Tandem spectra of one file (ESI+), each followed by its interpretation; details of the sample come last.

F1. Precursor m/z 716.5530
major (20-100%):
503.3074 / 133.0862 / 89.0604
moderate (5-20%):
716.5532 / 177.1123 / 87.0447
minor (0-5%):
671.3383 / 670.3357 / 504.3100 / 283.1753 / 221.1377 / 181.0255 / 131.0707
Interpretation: Ion C36H78NO12+, likely [M+NH4]+ of C36H74O12; structure open. Class: Organooxygen compounds. Estimated probability 0.77. tR 2.0 min.
Candidates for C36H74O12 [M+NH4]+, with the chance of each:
  CCCCCCCCCCCCCCOCCOCCOCCOCCOCCOCCOCCOCCOCCOCCOCCO, p=46%
  not listed, p=54%
Fragment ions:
  87.0447 = C4H7O2+
  89.0604 = C4H9O2+
  131.0707 = C6H11O3+
  133.0862 = C6H13O3+
  177.1123 = C8H17O4+
  503.3074 = C22H47O12+
  716.5532 = C36H78NO12+ precursor

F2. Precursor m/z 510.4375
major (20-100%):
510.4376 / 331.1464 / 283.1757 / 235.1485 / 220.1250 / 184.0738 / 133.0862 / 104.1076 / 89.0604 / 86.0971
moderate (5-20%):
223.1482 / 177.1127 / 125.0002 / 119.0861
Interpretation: Low-mass fragments fit 133.0862 C6H13O3+, 119.0861 C9H11+, 104.1076 C5H14NO+, 89.0604 C4H9O2+, 86.0971 C5H12N+. Commonly read as 133.0862 (polyethylene glycol unit), 104.1076 (choline), 89.0604 (polyethylene glycol unit), though other structures fit. tR 1.9 min.

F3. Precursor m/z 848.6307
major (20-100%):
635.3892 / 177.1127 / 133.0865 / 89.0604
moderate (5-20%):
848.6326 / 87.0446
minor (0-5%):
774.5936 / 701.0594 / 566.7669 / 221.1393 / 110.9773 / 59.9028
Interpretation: Tentative composition C42H90NO15+. Estimated probability 0.58. tR 1.9 min.
Candidates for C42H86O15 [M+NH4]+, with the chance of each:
  CCCCCCCCCCCCCCOCCOCCOCCOCCOCCOCCOCCOCCOCCOCCOCCOCCOCCOCCO, p=46%
  not listed, p=54%
Fragment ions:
  87.0446 = C4H7O2+
  89.0604 = C4H9O2+
  133.0865 = C6H13O3+
  177.1127 = C8H17O4+
  221.1393 = C10H21O5+
  635.3892 = C28H59O15+
  848.6326 = C42H90NO15+ precursor

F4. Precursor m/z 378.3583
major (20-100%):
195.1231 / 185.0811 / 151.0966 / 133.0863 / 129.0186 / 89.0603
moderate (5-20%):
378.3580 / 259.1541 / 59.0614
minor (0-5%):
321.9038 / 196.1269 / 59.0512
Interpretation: Tentative composition C21H48NO4+. Estimated probability 0.62. tR 2.1 min.
Candidates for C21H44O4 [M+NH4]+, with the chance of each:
  2-[2-(2-pentadecoxyethoxy)ethoxy]ethanol, CCCCCCCCCCCCCCCOCCOCCOCCO, p=47%
  not listed, p=53%
Fragment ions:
  151.0966 = C6H15O4+
  378.3580 = C21H48NO4+ precursor

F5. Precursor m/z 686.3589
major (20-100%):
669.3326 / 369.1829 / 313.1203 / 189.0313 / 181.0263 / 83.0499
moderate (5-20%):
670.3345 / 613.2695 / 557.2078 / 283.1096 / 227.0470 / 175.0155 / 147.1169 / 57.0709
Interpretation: Ion C34H58NO9P2+, likely [M+NH4]+ of C34H54O9P2; structure open. Estimated probability 0.80. tR 2.0 min.
Fragment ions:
  57.0709 = C4H9+
  83.0499 = C5H7O+
  147.1169 = C11H15+
  175.0155 = C6H8O4P+
  181.0263 = C5H10O5P+
  189.0313 = C7H10O4P+
  227.0470 = C10H12O4P+
  283.1096 = C14H20O4P+
  313.1203 = C15H22O5P+
  369.1829 = C19H30O5P+
  557.2078 = C26H39O9P2+ (loss of C8H19N)
  613.2695 = C30H47O9P2+ (loss of C4H11N)
  669.3326 = C34H55O9P2+ (loss of NH3)

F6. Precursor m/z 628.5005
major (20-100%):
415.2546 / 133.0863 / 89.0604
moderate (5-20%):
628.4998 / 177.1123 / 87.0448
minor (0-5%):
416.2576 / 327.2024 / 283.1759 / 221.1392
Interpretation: Tentative composition C32H70NO10+. Estimated probability 0.64. tR 2.1 min.
Candidates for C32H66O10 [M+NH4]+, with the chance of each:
  CCCCCCCCCCCCCCOCCOCCOCCOCCOCCOCCOCCOCCOCCO, p=44%
  not listed, p=56%
Fragment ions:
  87.0448 = C4H7O2+
  89.0604 = C4H9O2+
  133.0863 = C6H13O3+
  177.1123 = C8H17O4+
  415.2546 = C18H39O10+
  628.4998 = C32H70NO10+ precursor

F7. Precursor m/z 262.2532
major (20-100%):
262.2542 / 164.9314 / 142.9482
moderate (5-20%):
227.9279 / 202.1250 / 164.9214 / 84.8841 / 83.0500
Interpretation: Tentative composition C18H32N+. May be an in-source fragment. Much of the strong signal is not assigned to this ion. tR 2.0 min.

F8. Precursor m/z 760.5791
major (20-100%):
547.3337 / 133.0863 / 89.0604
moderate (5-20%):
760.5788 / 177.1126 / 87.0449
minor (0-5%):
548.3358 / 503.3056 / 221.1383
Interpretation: Ion C38H82NO13+, likely [M+NH4]+ of C38H78O13; structure open. Class: Organooxygen compounds. Estimated probability 0.81. tR 2.0 min.
Candidates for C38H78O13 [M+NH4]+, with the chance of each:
  CCCCCCCCCCCCCCOCCOCCOCCOCCOCCOCCOCCOCCOCCOCCOCCOCCO, p=36%
  CCCCCCCCCCCCC(C)OCCOCCOCCOCCOCCOCCOCCOCCOCCOCCOCCOCCO (in silico), p=3%
  not listed, p=61%
Fragment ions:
  87.0449 = C4H7O2+
  89.0604 = C4H9O2+
  133.0863 = C6H13O3+
  177.1126 = C8H17O4+
  221.1383 = C10H21O5+
  547.3337 = C24H51O13+
  760.5788 = C38H82NO13+ precursor

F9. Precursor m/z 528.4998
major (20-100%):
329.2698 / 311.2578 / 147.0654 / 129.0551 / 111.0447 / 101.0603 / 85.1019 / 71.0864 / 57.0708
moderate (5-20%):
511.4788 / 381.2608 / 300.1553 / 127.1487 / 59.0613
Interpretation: Ion C32H66NO4+, likely [M+NH4]+ of C32H62O4; structure open. Class: Fatty Acyls. Estimated probability 0.88. tR 2.1 min.
Candidates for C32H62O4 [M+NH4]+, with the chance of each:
  bis(11-methyldodecyl) hexanedioate, CC(C)CCCCCCCCCCOC(=O)CCCCC(=O)OCCCCCCCCCCC(C)C, p=16%
  ditridecyl hexanedioate, CCCCCCCCCCCCCOC(=O)CCCCC(=O)OCCCCCCCCCCCCC, p=12%
  not listed, p=72%
Fragment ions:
  57.0708 = C4H9+
  71.0864 = C5H11+
  85.1019 = C6H13+
  101.0603 = C5H9O2+
  111.0447 = C6H7O2+
  127.1487 = C9H19+
  129.0551 = C6H9O3+
  147.0654 = C6H11O4+
  329.2698 = C19H37O4+ (loss of C13H29N)

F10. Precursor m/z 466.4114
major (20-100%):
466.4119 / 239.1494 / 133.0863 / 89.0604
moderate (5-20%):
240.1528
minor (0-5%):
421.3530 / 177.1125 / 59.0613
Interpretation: Ion C25H56NO6+, likely [M+NH4]+ of C25H52O6; structure open. Estimated probability 0.89. tR 2.0 min.
Candidates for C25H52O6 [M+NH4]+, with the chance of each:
  CCCCCCCCCCCCCCCOCCOCCOCCOCCOCCO, p=29%
  CCCCCCCCCCCCCC(C)OCCOCCOCCOCCOCCO (in silico), p=6%
  not listed, p=65%
Fragment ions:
  239.1494 = C10H23O6+
  466.4119 = C25H56NO6+ precursor

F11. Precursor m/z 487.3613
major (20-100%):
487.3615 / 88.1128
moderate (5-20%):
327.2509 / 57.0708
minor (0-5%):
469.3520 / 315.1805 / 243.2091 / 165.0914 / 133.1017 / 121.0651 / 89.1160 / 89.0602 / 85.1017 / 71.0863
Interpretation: Tentative composition C25H52NaO7+. Estimated probability 0.63. tR 2.0 min.
Fragment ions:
  57.0708 = C4H9+
  71.0863 = C5H11+
  85.1017 = C6H13+
  121.0651 = C8H9O+
  133.1017 = C10H13+
  165.0914 = C10H13O2+
  327.2509 = C17H36NaO4+ (loss of C8H16O3)
  469.3520 = C25H50NaO6+ (loss of H2O)
  487.3615 = C25H52NaO7+ precursor

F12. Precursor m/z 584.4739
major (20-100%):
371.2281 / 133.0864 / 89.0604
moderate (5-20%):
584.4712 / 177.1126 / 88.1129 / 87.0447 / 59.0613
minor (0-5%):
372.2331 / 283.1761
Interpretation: Tentatively CCCCCCCCCCCCCCOCCOCCOCCOCCOCCOCCOCCOCCO or a related isomer (C30H62O9, [M+NH4]+). Class: Organooxygen compounds. Estimated probability 0.59. tR 2.1 min.
Candidates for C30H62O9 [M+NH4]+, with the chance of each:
  CCCCCCCCCCCCCCOCCOCCOCCOCCOCCOCCOCCOCCO, p=59%
  not listed, p=41%
Fragment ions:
  87.0447 = C4H7O2+
  89.0604 = C4H9O2+
  133.0864 = C6H13O3+
  177.1126 = C8H17O4+
  283.1761 = C12H27O7+
  371.2281 = C16H35O9+
  584.4712 = C30H66NO9+ precursor

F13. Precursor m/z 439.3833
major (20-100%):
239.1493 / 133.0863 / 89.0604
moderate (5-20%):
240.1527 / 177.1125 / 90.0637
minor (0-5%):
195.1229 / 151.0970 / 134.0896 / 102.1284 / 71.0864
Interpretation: Ion C23H52NO6+, likely [M+NH4]+ of C23H48O6; structure open. Class: Organooxygen compounds. What was isolated is the M+1 isotope of that ion. Estimated probability 0.92. tR 2.0 min.

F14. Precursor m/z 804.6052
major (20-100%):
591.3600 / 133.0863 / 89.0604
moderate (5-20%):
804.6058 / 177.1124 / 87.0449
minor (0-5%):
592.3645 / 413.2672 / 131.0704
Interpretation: Tentative composition C40H86NO14+. Class: Organooxygen compounds. Estimated probability 0.50. tR 2.0 min.
Candidates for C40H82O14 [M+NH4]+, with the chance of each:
  CCCCCCCCCCCCCCOCCOCCOCCOCCOCCOCCOCCOCCOCCOCCOCCOCCOCCO, p=42%
  not listed, p=58%
Fragment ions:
  87.0449 = C4H7O2+
  89.0604 = C4H9O2+
  133.0863 = C6H13O3+
  177.1124 = C8H17O4+
  591.3600 = C26H55O14+
  804.6058 = C40H86NO14+ precursor

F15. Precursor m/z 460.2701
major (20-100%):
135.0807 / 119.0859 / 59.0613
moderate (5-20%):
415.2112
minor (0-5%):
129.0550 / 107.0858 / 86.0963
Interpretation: Formula candidates: C26H38NO6+, score 0.73. If C26H38NO6+: assigned ions: 135.0807 C9H11O+, 119.0859 C9H11+, 107.0858 C8H11+. tR 2.1 min.

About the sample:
Organism or sample type: Homo sapiens
Study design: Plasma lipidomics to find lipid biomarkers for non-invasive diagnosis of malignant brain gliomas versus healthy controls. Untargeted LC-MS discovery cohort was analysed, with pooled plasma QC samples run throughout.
Material: plasma
Extract: chloroform/methanol (2:1)
Method: positive mode (ESI+)
Project: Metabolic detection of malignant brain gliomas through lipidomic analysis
